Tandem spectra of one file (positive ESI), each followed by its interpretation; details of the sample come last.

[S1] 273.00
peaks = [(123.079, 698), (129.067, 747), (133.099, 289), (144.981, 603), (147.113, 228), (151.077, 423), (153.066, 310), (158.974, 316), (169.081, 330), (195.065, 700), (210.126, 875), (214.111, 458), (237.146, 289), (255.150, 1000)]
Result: Reads as inorganic or metal-containing ion. This scan alone may not settle the call. Estimated probability 0.78. RT 8.5 min.

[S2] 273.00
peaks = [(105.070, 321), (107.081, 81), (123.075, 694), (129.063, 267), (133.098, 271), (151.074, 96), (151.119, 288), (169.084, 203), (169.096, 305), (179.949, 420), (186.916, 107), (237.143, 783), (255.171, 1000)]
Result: Reads as inorganic or metal-containing ion. This scan alone may not settle the call. Estimated probability 0.78. RT 8.5 min.

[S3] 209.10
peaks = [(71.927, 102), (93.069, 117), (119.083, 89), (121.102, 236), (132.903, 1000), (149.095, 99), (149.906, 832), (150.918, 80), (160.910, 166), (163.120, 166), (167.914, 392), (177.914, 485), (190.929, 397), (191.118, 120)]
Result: Reads as inorganic or metal-containing ion. Estimated probability 0.80. RT 8.5 min.

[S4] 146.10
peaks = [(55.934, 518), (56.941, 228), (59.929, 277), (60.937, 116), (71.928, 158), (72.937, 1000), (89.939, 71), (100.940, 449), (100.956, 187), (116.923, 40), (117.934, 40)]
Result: Reads as inorganic or metal-containing ion. Estimated probability 0.80. RT 8.5 min.

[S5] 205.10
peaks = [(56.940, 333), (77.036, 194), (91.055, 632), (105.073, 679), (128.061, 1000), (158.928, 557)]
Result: Reads as inorganic or metal-containing ion. This scan alone may not settle the call. Estimated probability 0.78. RT 8.6 min.

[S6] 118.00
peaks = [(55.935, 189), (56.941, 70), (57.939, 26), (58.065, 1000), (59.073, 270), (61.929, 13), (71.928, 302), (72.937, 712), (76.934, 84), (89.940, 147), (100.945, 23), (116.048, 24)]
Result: Reads as inorganic or metal-containing ion. Estimated probability 0.80. RT 8.6 min.

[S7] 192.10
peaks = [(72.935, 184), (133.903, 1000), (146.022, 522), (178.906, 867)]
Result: Reads as inorganic or metal-containing ion. This scan alone may not settle the call. Estimated probability 0.78. RT 8.5 min.

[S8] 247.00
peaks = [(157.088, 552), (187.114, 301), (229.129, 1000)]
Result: Reads as inorganic or metal-containing ion. This scan alone may not settle the call. Estimated probability 0.78. RT 8.5 min.

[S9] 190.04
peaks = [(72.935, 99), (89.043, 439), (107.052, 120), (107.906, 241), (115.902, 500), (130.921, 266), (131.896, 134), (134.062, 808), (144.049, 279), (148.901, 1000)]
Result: Reads as inorganic or metal-containing ion. This scan alone may not settle the call. Estimated probability 0.78. RT 8.5 min.

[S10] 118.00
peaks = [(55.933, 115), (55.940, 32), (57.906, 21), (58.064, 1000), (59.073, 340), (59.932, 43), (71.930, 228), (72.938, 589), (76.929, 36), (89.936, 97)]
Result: Reads as inorganic or metal-containing ion. Estimated probability 0.80. RT 8.5 min.

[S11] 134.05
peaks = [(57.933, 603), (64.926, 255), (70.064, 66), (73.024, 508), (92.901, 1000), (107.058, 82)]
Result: Reads as inorganic or metal-containing ion. Estimated probability 0.80. RT 8.6 min.

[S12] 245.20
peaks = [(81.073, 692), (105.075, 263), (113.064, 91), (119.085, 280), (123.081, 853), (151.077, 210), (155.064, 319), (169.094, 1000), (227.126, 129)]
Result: Reads as inorganic or metal-containing ion. This scan alone may not settle the call. Estimated probability 0.78. RT 8.5 min.

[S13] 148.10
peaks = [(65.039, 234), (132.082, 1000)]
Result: Reads as inorganic or metal-containing ion. This scan alone may not settle the call. Estimated probability 0.78. RT 8.5 min.

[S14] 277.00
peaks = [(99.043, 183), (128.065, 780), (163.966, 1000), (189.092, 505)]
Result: Reads as inorganic or metal-containing ion. This scan alone may not settle the call. Estimated probability 0.78. RT 8.6 min.

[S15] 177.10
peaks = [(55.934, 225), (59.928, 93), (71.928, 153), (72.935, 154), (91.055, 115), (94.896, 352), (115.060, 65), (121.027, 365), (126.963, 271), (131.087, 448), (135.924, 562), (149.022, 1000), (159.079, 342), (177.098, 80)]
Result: Reads as inorganic or metal-containing ion. This scan alone may not settle the call. Estimated probability 0.78. The spectrum may be mixed. RT 8.6 min.

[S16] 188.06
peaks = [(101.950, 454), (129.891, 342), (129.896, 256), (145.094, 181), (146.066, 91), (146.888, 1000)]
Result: Reads as inorganic or metal-containing ion. This scan alone may not settle the call. Estimated probability 0.78. RT 8.5 min.

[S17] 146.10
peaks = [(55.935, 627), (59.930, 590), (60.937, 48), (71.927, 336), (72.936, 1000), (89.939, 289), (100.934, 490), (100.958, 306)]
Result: Reads as inorganic or metal-containing ion. Estimated probability 0.80. RT 8.6 min.

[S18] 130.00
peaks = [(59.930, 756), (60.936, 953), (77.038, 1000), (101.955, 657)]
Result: Reads as inorganic or metal-containing ion. Estimated probability 0.80. RT 8.5 min.

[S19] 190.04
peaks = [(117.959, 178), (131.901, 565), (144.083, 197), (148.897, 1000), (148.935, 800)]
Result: Reads as inorganic or metal-containing ion. This scan alone may not settle the call. Estimated probability 0.78. RT 8.6 min.

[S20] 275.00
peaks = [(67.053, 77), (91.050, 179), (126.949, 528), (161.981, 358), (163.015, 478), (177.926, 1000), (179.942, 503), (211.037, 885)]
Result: Reads as inorganic or metal-containing ion. This scan alone may not settle the call. Estimated probability 0.78. RT 8.5 min.

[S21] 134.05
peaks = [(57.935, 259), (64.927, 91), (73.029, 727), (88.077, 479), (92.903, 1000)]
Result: Reads as inorganic or metal-containing ion. This scan alone may not settle the call. Estimated probability 0.78. RT 8.5 min.

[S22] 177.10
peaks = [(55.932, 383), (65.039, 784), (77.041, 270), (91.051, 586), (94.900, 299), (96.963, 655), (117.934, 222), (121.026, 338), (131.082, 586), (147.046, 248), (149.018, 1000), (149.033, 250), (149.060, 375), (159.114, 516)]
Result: Reads as inorganic or metal-containing ion. This scan alone may not settle the call. Estimated probability 0.78. RT 8.5 min.

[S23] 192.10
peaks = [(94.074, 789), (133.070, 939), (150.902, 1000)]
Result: Reads as inorganic or metal-containing ion. This scan alone may not settle the call. Estimated probability 0.78. The spectrum may be mixed. RT 8.6 min.

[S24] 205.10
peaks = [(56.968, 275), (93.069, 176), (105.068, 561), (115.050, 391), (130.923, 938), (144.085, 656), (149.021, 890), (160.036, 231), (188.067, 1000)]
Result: Reads as inorganic or metal-containing ion. This scan alone may not settle the call. Estimated probability 0.78. RT 8.5 min.

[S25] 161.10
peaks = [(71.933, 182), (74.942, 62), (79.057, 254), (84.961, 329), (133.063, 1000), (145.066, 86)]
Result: Reads as inorganic or metal-containing ion. This scan alone may not settle the call. Estimated probability 0.78. RT 8.6 min.

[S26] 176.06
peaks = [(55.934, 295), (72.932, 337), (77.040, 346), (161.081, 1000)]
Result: Reads as inorganic or metal-containing ion. This scan alone may not settle the call. Estimated probability 0.78. RT 8.5 min.

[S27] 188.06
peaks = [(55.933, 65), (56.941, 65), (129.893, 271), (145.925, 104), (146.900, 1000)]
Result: Reads as inorganic or metal-containing ion. Estimated probability 0.80. RT 8.6 min.

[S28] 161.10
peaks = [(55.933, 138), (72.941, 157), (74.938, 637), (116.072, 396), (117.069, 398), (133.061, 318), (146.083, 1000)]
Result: Reads as inorganic or metal-containing ion. This scan alone may not settle the call. Estimated probability 0.78. RT 8.5 min.

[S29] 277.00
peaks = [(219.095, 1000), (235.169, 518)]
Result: Reads as inorganic or metal-containing ion. This scan alone may not settle the call. Estimated probability 0.78. RT 8.5 min.

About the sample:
Organism or sample type: Mus musculus
Instrument: ABI Sciex 5600 TripleTOF
Preparation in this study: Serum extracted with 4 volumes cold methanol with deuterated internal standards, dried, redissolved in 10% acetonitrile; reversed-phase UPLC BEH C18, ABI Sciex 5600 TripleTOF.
Genotype: Ahr heterozygous (Ahr+/-)
Treatment: none (chow diet)
Material: serum
This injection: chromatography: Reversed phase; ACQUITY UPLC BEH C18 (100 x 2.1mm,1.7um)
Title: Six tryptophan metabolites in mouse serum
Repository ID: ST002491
